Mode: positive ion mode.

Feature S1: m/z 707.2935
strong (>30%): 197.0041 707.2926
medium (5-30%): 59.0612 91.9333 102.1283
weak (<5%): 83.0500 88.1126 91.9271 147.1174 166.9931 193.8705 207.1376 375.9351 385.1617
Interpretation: Low-mass fragments fit 147.1174 C11H15+, 102.1283 C6H16N+, 88.1126 C5H14N+, 59.0612 C2H7N2+. RT 325 s.

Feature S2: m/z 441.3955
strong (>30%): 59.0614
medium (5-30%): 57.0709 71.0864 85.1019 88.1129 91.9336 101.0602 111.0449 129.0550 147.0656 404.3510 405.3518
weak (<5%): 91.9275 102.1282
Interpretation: Likely formula C27H52O4 ([M+H]+, ion C27H53O4+). Some main peaks are unassigned, so the spectrum may be mixed. RT 325 s.

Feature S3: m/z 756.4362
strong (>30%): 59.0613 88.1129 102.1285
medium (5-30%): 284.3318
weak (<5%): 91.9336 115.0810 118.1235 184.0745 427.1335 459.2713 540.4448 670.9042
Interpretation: Low-mass fragments fit 102.1285 C6H16N+, 88.1129 C5H14N+, 59.0613 C2H7N2+. RT 322 s.

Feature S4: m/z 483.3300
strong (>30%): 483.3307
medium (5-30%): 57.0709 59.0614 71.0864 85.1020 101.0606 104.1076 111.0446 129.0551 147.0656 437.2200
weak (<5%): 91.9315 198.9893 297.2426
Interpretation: Low-mass fragments fit 104.1076 C5H14NO+, 85.1020 C6H13+, 71.0864 C5H11+, 59.0614 C2H7N2+, 57.0709 C4H9+. RT 320 s.

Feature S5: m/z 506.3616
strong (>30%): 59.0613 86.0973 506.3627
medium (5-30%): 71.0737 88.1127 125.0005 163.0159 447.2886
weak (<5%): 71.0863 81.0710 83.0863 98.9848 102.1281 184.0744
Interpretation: Best ion formula, uncertain: C26H53NO6P+. Class: Glycerophospholipids. This scan alone may not settle the call. RT 320 s.
Peak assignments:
- m/z 71.0863 C5H11+
- m/z 81.0710 C6H9+
- m/z 86.0973 C5H12N+
- m/z 88.1127 C5H14N+
- m/z 102.1281 C6H16N+
- m/z 125.0005 C2H6O4P+
- m/z 163.0159 C5H8O4P+
- m/z 447.2886 C23H44O6P+ (loss of C3H9N)
- m/z 506.3627 precursor

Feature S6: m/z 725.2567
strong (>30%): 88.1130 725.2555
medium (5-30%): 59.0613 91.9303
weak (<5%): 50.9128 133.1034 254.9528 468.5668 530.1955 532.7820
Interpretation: Low-mass fragments fit 88.1130 C5H14N+, 59.0613 C2H7N2+. RT 329 s.

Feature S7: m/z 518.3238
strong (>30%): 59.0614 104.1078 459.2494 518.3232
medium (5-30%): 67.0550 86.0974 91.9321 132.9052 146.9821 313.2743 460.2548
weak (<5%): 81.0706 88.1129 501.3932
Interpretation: A weak lead: LPC 16:0, C24H50NO7P, [M+Na]+. RT 336 s.
Peak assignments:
- m/z 67.0550 C5H7+
- m/z 81.0706 C6H9+
- m/z 86.0974 C5H12N+
- m/z 88.1129 C5H14N+
- m/z 104.1078 C5H14NO+
- m/z 146.9821 C2H5NaO4P+
- m/z 313.2743 C19H37O3+
- m/z 459.2494 C21H41NaO7P+ (loss of C3H9N)
- m/z 518.3232 precursor

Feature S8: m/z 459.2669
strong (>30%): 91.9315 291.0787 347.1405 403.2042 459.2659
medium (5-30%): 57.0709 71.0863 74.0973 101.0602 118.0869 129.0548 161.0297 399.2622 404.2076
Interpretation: Mass differences fit C4H8 to 403.2042. Low-mass fragments fit 118.0869 C5H12NO2+, 74.0973 C4H12N+, 71.0863 C5H11+, 57.0709 C4H9+. RT 319 s.

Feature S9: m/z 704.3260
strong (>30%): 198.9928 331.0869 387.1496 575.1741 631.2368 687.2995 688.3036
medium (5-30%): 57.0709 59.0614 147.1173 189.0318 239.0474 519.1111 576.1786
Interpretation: Mass differences fit NH3 to 687.2995. Low-mass fragments fit 147.1173 C11H15+, 59.0614 C2H7N2+, 57.0709 C4H9+. RT 334 s.

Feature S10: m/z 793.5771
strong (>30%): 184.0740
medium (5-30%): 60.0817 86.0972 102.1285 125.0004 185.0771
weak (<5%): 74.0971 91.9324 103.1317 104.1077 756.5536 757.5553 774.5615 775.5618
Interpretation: Low-mass fragments fit 102.1285 C6H16N+, 86.0972 C5H12N+, 60.0817 C3H10N+. RT 332 s.

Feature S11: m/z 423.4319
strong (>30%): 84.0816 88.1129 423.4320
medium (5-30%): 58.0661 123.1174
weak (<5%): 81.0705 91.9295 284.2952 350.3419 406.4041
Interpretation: [M+H]+ of C27H54N2O; probably N-(2,2,6,6-tetramethylpiperidin-4-yl)octadecanamide, CCCCCCCCCCCCCCCCCC(=O)NC1CC(C)(C)NC(C)(C)C1 or a near isomer. RT 323 s.
Ranked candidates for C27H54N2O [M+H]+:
- N-(2,2,6,6-tetramethylpiperidin-4-yl)octadecanamide, CCCCCCCCCCCCCCCCCC(=O)NC1CC(C)(C)NC(C)(C)C1 0.74
- not listed 0.26
Peak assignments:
- m/z 58.0661 C3H8N+
- m/z 84.0816 C5H10N+
- m/z 88.1129 C5H14N+
- m/z 123.1174 C9H15+
- m/z 423.4320 precursor

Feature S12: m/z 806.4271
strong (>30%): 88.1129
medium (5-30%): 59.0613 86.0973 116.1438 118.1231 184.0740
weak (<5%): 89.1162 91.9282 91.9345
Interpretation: Low-mass fragments fit 118.1231 C6H16NO+, 116.1438 C7H18N+, 88.1129 C5H14N+, 86.0973 C5H12N+, 59.0613 C2H7N2+. RT 333 s.

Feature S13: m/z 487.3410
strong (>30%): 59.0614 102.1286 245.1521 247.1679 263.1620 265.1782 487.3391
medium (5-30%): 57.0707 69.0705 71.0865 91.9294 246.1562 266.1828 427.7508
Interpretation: Low-mass fragments fit 102.1286 C6H16N+, 71.0865 C5H11+, 69.0705 C5H9+, 59.0614 C2H7N2+, 57.0707 C4H9+. RT 337 s.

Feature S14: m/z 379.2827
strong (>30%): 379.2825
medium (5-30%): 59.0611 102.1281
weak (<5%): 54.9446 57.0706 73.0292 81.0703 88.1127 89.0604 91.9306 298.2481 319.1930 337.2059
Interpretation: Low-mass fragments fit 102.1281 C6H16N+, 89.0604 C4H9O2+, 88.1127 C5H14N+, 81.0703 C6H9+, 73.0292 C3H5O2+, 59.0611 C2H7N2+, 57.0706 C4H9+. RT 335 s.

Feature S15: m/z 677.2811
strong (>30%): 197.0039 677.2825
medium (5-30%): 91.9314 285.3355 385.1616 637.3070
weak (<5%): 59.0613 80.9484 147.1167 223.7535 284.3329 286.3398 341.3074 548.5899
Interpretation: Low-mass fragments fit 59.0613 C2H7N2+. RT 322 s.

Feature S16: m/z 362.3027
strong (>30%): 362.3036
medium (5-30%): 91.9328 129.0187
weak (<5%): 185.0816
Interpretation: Best ion formula, uncertain: C21H41NNaO2+. Another ion of the same compound would help confirm this. RT 317 s.

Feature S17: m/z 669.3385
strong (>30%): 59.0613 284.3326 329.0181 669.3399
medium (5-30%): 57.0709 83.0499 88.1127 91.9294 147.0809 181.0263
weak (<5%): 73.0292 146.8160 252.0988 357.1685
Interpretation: Low-mass fragments fit 88.1127 C5H14N+, 73.0292 C3H5O2+, 59.0613 C2H7N2+, 57.0709 C4H9+. RT 321 s.

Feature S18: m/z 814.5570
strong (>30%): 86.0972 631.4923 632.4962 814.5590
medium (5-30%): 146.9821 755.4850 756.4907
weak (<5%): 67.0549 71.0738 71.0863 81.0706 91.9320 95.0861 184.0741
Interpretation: Likely the lipid PC 34:1;O2 (C42H82NO10P, [M+Na]+). RT 333 s.
Peak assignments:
- m/z 67.0549 C5H7+
- m/z 86.0972 C5H12N+
- m/z 95.0861 C7H11+
- m/z 146.9821 C2H5NaO4P+
- m/z 755.4850 C39H73NaO10P+ (loss of C3H9N)
- m/z 814.5590 precursor

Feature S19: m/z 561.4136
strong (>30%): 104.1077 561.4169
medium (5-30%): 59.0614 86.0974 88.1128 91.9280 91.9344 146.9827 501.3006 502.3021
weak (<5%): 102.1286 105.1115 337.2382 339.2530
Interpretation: Low-mass fragments fit 104.1077 C5H14NO+, 102.1286 C6H16N+, 88.1128 C5H14N+, 86.0974 C5H12N+, 59.0614 C2H7N2+. RT 335 s.

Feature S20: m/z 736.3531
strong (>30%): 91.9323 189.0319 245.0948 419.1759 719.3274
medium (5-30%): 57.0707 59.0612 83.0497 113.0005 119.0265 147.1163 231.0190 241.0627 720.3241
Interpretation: Mass differences fit NH3 to 719.3274. Low-mass fragments fit 59.0612 C2H7N2+, 57.0707 C4H9+. Formula candidates: C36H51N5NaO10+ (score 0.17, explains 82%). RT 328 s.

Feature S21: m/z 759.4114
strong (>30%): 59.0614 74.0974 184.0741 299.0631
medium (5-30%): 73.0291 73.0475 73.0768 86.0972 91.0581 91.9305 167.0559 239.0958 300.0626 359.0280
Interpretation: Low-mass fragments fit 86.0972 C5H12N+, 74.0974 C4H12N+, 73.0768 C3H9N2+, 73.0291 C3H5O2+, 59.0614 C2H7N2+. RT 328 s.

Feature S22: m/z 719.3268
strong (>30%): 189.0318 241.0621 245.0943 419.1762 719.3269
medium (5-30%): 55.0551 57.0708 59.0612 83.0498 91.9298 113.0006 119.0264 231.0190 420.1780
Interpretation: Low-mass fragments fit 59.0612 C2H7N2+, 57.0708 C4H9+, 55.0551 C4H7+. RT 324 s.

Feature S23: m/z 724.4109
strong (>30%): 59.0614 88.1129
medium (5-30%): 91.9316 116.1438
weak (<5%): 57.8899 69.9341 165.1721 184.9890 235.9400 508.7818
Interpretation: Low-mass fragments fit 116.1438 C7H18N+, 88.1129 C5H14N+, 59.0614 C2H7N2+. RT 328 s.

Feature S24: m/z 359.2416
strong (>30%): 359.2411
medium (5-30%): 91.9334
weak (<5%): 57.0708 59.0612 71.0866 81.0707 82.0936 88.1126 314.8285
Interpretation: The ion is C17H36NaO6+. Another ion of the same compound would help confirm this. RT 326 s.

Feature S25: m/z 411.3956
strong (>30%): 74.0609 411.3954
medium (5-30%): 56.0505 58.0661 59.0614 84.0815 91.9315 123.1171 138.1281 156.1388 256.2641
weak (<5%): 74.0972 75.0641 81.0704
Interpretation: Likely formula C25H50N2O2 ([M+H]+, ion C25H51N2O2+). RT 337 s.
Ranked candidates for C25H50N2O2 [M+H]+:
- CCCCCCCCCCCCCCCC(=O)NC1CC(C)(C)N(O)C(C)(C)C1 0.50
- CCCCCCCCCCCC(=O)N(CCCC)C1CC(C)(C)N(O)C(C)(C)C1 0.07
- not listed 0.43
Peak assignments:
- m/z 56.0505 C3H6N+
- m/z 58.0661 C3H8N+
- m/z 59.0614 C2H7N2+
- m/z 74.0609 C3H8NO+
- m/z 74.0972 C4H12N+
- m/z 84.0815 C5H10N+
- m/z 123.1171 C9H15+
- m/z 138.1281 C9H16N+
- m/z 156.1388 C9H18NO+
- m/z 256.2641 C16H34NO+
- m/z 411.3954 precursor

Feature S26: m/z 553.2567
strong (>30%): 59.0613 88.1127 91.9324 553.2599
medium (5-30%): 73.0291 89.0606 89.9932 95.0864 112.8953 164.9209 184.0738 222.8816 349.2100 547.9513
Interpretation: Low-mass fragments fit 95.0864 C7H11+, 89.0606 C4H9O2+, 88.1127 C5H14N+, 73.0291 C3H5O2+, 59.0613 C2H7N2+. RT 320 s.

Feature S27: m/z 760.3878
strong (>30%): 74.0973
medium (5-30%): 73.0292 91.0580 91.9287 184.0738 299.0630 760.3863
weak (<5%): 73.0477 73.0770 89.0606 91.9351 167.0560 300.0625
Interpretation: Low-mass fragments fit 74.0973 C4H12N+, 73.0292 C3H5O2+. RT 329 s.

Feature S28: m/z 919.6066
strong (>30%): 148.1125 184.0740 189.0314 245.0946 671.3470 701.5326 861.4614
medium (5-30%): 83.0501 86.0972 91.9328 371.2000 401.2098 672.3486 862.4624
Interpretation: Low-mass fragments fit 86.0972 C5H12N+. RT 338 s.

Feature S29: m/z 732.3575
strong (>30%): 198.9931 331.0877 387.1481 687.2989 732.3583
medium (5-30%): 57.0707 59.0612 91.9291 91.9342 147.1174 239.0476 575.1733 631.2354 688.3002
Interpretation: Low-mass fragments fit 147.1174 C11H15+, 59.0612 C2H7N2+, 57.0707 C4H9+. RT 332 s.

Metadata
Species: Homo sapiens
MS platform: Q-Exactive
Preparation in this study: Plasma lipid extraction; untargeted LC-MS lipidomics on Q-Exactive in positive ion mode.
Method: positive mode LC-MS, Q-Exactive
Clinical group: early-stage lung cancer
Material: plasma
Data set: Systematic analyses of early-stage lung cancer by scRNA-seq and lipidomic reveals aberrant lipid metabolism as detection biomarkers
